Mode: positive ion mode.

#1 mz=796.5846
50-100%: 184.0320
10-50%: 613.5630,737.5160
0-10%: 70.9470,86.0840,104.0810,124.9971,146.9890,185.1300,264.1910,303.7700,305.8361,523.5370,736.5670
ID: Best ion formula, uncertain: C45H83NO8P+. Retention 1343 s.

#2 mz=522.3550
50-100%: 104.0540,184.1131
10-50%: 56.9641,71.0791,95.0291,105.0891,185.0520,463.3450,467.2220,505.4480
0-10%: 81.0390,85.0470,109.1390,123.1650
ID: Ion formula C26H53NO7P+; adduct and structure open. A better scan would help confirm this. Much of the strong signal is not assigned to this ion. Retention 1343 s.

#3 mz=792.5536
50-100%: 183.9630 [C2H3NO7P+],669.4431
10-50%: 146.9570,185.0010
0-10%: 80.9360,86.0480,93.0090,95.0680,100.1330,236.0170,237.1650,610.7321,647.4820,734.5161
ID: Best ion formula, uncertain: C45H79NO8P+. (p = 0.57). Retention 1343 s.

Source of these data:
Source: Homo sapiens
Acquired on: Orbitrap Eclipse
Preparation in this study: NIST SRM 1950 plasma lipid extract, capillary nanoLC, nanoelectrospray, Orbitrap Eclipse; data-dependent MS/MS acquired in Orbitrap or linear ion trap.
Method: MS/MS in quadrupole linear ion trap
Material: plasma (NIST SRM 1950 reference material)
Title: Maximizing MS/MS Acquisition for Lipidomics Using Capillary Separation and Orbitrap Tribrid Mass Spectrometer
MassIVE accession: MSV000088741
